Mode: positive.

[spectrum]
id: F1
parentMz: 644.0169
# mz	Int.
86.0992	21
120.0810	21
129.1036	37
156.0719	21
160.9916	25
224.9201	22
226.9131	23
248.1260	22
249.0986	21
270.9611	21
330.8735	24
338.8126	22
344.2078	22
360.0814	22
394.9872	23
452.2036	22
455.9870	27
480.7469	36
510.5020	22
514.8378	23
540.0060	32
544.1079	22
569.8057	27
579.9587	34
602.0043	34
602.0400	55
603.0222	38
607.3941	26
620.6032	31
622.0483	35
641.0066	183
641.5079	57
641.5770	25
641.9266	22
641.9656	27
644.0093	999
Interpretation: Mass differences fit C2H2O to 602.0043. It comes off at 3.7 min.

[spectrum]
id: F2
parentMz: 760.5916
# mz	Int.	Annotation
125.0014	52
184.0741	999	C5H15NO4P+
185.0775	108
758.5707	260
760.5833	477	precursor
Interpretation: Tentatively the lipid PC 34:1 (C42H82NO8P, [M+H]+). A better scan would help confirm this. It comes off at 5.0 min.

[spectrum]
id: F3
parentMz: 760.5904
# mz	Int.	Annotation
124.9986	66
184.0731	999	C5H15NO4P+
631.0609	43
758.5695	120
760.5864	140	precursor
Interpretation: Probably PC 34:1, C42H82NO8P, as [M+H]+. It comes off at 4.8 min.

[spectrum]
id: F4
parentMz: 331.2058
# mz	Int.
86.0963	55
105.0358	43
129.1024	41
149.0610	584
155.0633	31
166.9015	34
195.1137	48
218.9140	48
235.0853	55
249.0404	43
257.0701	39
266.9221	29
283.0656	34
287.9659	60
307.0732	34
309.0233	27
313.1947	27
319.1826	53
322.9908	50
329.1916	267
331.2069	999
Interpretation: Formula candidates: C16H31N2O3S+ (50% of fragment height). It comes off at 3.2 min.

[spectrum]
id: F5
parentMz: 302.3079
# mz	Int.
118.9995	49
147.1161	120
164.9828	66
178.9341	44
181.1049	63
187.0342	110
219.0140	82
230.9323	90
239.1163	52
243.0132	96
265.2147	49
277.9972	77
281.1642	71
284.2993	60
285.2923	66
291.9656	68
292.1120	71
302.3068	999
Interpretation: Tentative composition C18H40NO2+. A better scan would help confirm this. It comes off at 5.2 min.

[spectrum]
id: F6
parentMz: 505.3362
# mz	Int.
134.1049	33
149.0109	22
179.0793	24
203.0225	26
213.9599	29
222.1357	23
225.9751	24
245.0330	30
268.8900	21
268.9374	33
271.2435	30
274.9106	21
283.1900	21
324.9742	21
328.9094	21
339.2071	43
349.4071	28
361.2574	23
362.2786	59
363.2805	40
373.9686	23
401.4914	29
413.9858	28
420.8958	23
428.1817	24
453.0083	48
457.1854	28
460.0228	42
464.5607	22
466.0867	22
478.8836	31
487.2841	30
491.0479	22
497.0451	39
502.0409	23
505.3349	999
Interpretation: Tentative composition C24H50NaO9+. Another ion of the same compound would help confirm this. It comes off at 4.2 min.

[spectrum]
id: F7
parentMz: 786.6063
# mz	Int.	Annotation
86.1018	47
146.9814	48
184.0736	999	C5H15NO4P+
185.0775	131
245.9991	57
422.2916	42	C24H40NO5+
433.7786	41
478.3527	42	C28H48NO5+
584.9067	45
724.5311	53	C41H75NO7P+
725.3485	41
784.5824	134
786.6103	168	precursor
Interpretation: Tentative composition C44H85NO8P+. It comes off at 5.3 min.

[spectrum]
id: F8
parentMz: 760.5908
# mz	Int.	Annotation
125.0009	56	C2H6O4P+
184.0732	999	C5H15NO4P+
185.0780	78
758.5629	96
760.5801	151	precursor
Interpretation: Likely formula C42H82NO8P ([M+H]+, ion C42H83NO8P+). It comes off at 5.2 min.

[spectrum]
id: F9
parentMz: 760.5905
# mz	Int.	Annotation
184.0725	999	C5H15NO4P+
185.0752	73
186.0791	51
758.5689	181
760.5840	532	precursor
Interpretation: Likely formula C42H82NO8P ([M+H]+, ion C42H83NO8P+). Class: Glycerophospholipids. It comes off at 5.0 min.

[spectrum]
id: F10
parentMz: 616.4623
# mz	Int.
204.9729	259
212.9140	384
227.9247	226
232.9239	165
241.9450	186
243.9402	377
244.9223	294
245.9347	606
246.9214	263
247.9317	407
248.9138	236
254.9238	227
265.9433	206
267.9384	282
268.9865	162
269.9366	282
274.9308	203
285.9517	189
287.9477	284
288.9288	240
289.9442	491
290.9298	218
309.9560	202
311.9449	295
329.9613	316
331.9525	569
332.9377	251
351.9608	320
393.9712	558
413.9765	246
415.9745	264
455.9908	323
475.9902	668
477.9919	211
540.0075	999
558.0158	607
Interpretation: Tentative composition C30H66NO11+. A better scan would help confirm this. Some main peaks are unassigned, so the spectrum may be mixed. It comes off at 4.9 min.

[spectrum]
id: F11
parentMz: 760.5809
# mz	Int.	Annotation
184.0737	999	C5H15NO4P+
185.0752	47
758.5753	180
760.5831	296	precursor
Interpretation: Tentatively the lipid PC 34:1 (C42H82NO8P, [M+H]+). A better scan would help confirm this. It comes off at 4.9 min.

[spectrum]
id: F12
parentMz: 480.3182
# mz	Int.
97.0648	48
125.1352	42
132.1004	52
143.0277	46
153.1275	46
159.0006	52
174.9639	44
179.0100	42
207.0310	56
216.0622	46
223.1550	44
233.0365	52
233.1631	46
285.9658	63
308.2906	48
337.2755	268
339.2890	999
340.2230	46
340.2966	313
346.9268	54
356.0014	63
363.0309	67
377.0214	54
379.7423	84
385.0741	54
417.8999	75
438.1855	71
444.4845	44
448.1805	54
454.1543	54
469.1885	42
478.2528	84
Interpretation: Formula candidates: C23H46NO9+ (44% of fragment height). It comes off at 4.9 min.

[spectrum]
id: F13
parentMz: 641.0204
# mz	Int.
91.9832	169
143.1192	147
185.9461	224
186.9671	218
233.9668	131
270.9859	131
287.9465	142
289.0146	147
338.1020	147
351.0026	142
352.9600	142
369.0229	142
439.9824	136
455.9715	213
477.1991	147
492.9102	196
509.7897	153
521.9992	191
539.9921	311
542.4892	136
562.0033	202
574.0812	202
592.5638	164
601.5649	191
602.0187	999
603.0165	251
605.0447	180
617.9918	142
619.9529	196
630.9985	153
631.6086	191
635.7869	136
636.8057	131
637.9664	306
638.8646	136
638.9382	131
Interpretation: Mass differences fit HCl to 605.0447. It comes off at 2.7 min.

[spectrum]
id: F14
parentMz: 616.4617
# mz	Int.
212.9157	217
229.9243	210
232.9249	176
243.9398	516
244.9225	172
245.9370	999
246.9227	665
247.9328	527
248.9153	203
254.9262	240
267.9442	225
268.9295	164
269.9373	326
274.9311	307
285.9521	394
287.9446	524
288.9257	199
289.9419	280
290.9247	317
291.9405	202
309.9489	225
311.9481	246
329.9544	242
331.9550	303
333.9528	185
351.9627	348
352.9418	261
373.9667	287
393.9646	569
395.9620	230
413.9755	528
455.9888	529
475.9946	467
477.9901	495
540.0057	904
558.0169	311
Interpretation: Tentative composition C30H66NO11+. A better scan would help confirm this. Some main peaks are unassigned, so the spectrum may be mixed. It comes off at 4.9 min.

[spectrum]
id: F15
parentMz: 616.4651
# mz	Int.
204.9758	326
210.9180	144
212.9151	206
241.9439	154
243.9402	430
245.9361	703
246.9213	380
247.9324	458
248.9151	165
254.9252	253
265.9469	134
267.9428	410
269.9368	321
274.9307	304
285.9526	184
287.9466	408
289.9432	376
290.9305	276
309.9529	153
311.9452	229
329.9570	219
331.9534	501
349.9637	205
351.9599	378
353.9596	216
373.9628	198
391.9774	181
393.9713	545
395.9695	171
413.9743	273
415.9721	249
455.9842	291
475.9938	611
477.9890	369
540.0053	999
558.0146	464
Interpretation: The ion is C30H66NO11+. A better scan would help confirm this. Some main peaks are unassigned, so the spectrum may be mixed. It comes off at 4.8 min.

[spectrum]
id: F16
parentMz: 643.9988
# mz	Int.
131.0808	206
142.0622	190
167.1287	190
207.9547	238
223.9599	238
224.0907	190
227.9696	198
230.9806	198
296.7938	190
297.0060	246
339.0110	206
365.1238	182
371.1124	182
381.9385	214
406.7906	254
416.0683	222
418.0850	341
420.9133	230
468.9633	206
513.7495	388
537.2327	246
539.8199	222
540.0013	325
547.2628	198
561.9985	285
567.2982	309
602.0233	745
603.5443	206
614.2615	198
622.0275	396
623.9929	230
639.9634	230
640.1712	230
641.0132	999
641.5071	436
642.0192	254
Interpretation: Mass differences fit HF to 623.9929. It comes off at 3.8 min.

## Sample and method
Mass spectrometer: impact
Run type: blank
Method: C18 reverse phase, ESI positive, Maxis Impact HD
Study: Malawi Legume Study
Repository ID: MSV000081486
